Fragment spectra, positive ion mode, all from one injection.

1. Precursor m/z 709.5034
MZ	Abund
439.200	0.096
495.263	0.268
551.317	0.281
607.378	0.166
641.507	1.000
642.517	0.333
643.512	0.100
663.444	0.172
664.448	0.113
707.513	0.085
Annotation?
Best ion formula, uncertain: C37H74O10P+. Another ion of the same compound would help confirm this. Some main peaks are unassigned, so the spectrum may be mixed. Elutes at 635 s.

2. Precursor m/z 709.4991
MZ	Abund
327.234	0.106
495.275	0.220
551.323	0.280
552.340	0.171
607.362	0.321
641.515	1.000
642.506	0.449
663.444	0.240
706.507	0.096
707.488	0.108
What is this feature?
Best ion formula, uncertain: C37H74O10P+. Another ion of the same compound would help confirm this. Elutes at 636 s.

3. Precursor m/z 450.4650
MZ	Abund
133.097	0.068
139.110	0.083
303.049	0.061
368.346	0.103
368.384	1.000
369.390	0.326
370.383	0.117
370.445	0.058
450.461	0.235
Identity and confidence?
Best ion formula, uncertain: C30H60NO+. This scan alone may not settle the call. Some main peaks are unassigned, so the spectrum may be mixed. Elutes at 637 s.

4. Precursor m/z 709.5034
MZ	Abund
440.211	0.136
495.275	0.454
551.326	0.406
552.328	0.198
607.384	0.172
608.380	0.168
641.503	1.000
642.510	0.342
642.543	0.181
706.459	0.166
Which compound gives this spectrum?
Best ion formula, uncertain: C37H74O10P+. Another ion of the same compound would help confirm this. Some main peaks are unassigned, so the spectrum may be mixed. Elutes at 640 s.

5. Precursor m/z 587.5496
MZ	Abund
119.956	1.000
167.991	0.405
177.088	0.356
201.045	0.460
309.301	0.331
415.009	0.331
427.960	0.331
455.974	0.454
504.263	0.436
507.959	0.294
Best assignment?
The ion is C36H72N2NaO2+. Another ion of the same compound would help confirm this. Elutes at 685 s.

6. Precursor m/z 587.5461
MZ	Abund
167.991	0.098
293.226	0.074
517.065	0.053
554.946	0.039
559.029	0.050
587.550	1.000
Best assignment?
The ion is C36H72N2NaO2+. Another ion of the same compound would help confirm this. Elutes at 686 s.

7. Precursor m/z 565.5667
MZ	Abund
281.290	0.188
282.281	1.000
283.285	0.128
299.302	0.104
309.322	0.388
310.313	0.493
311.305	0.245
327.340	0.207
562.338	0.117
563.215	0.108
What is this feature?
The ion is C36H73N2O2+. This scan alone may not settle the call. Elutes at 687 s.

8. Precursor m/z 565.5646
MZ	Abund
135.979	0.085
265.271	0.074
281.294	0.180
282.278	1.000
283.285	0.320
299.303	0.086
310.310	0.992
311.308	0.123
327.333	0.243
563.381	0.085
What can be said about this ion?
[M+H]+ of C36H72N2O2; probably N-[2-(hexadecanoylamino)ethyl]octadecanamide, CCCCCCCCCCCCCCCCCC(=O)NCCNC(=O)CCCCCCCCCCCCCCC or a near isomer. Estimated probability 0.72. Elutes at 688 s.
Chance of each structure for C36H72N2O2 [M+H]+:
  N-[2-(hexadecanoylamino)ethyl]octadecanamide, CCCCCCCCCCCCCCCCCC(=O)NCCNC(=O)CCCCCCCCCCCCCCC: 72%
  other: 28%
Assigned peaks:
  281.294 C18H37N2+
  282.278 C18H36NO+
  299.303 C18H39N2O+
  310.310 C20H40NO+

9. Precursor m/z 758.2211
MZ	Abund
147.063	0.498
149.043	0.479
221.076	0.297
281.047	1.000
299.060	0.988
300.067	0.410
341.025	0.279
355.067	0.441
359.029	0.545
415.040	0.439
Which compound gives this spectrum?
Likely siloxane background ion. This scan alone may not settle the call. Estimated probability 0.93. Elutes at 705 s.

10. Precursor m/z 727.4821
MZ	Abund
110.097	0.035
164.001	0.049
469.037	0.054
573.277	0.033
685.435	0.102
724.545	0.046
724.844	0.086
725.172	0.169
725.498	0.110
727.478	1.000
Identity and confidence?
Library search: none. No confident formula. Losses from the precursor: C3H6 to 685.435. By mass alone: 110.097 C7H12N+. Elutes at 717 s.

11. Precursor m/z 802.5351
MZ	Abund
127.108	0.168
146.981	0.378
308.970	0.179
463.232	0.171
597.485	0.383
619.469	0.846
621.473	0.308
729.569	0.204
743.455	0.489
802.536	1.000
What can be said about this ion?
Probably PC 38:8, C46H76NO8P, as [M+H]+. Elutes at 717 s.

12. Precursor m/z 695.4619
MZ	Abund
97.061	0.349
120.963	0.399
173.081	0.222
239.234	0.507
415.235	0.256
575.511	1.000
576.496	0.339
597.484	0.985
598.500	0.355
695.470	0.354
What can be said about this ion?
The ion is C37H69NaO8P+. This scan alone may not settle the call. Some main peaks are unassigned, so the spectrum may be mixed. Elutes at 729 s.

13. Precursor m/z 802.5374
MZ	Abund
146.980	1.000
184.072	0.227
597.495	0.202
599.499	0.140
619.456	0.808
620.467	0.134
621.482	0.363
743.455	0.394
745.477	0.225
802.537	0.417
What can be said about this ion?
Best ion formula, uncertain: C46H77NO8P+. This scan alone may not settle the call. Elutes at 729 s.

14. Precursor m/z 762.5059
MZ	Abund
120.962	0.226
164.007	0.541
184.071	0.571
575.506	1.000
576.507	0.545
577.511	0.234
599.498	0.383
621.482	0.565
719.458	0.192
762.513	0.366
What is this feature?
Best ion formula, uncertain: C41H74NNaO8P+. Class: Glycerophospholipids. Estimated probability 0.59. Elutes at 732 s.
Assigned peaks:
  164.007 C2H8NNaO4P+
  621.482 C39H66NaO4+
  719.458 C39H69NaO8P+ (loss of C2H5N)

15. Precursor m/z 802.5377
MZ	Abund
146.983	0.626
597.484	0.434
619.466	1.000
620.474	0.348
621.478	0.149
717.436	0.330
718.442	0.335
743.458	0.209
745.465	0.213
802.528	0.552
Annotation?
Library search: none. No confident formula. Elutes at 732 s.

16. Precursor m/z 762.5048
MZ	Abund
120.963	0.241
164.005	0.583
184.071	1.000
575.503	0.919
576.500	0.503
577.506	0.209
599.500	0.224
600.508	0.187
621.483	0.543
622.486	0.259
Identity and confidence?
Best ion formula, uncertain: C41H74NNaO8P+. Class: Glycerophospholipids. Estimated probability 0.59. Elutes at 733 s.
Assigned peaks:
  576.500 C36H66NO4+
  621.483 C39H66NaO4+

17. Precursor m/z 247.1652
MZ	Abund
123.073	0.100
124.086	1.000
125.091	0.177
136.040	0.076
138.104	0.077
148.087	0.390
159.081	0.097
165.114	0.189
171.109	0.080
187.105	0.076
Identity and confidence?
Best ion formula, uncertain: C11H23N2O4+. Elutes at 736 s.

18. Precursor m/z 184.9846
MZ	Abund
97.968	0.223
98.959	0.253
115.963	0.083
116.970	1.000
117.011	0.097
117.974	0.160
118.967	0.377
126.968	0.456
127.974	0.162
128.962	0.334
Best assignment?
Likely inorganic or metal-containing ion. Estimated probability 0.80. Elutes at 741 s.

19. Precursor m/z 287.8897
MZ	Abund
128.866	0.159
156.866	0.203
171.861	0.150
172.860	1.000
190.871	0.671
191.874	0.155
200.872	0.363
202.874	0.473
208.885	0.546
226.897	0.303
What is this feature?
Best ion formula, uncertain: C5H4BrClNO6+. Some main peaks are unassigned, so the spectrum may be mixed. Elutes at 749 s.

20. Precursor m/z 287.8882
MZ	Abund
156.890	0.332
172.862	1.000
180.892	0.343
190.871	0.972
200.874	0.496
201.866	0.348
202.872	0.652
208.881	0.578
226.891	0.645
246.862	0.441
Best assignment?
Best ion formula, uncertain: C5H4BrN3NaOS2+. This scan alone may not settle the call. Some main peaks are unassigned, so the spectrum may be mixed. Elutes at 750 s.

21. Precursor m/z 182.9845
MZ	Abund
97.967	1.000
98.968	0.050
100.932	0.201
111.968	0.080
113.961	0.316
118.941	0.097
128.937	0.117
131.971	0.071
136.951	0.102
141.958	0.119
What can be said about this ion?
Likely inorganic or metal-containing ion. Estimated probability 0.80. Elutes at 755 s.

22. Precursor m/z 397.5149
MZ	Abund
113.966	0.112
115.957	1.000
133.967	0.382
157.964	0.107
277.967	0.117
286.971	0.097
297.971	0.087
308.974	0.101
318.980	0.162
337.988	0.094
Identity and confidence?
Likely inorganic or metal-containing ion. This scan alone may not settle the call. Estimated probability 0.70. Elutes at 766 s.

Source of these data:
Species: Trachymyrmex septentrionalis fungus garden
Acquired on: maXis
Material: fungus garden
Method: C18 UHPLC, maXis Q-TOF ESI
Extract: DCM:MeOH 2:1
Study: 20180213 NSF FGA metadata MassIVE
Tags: Fungus-growing Ants, Trachymyrmex septentrionalis
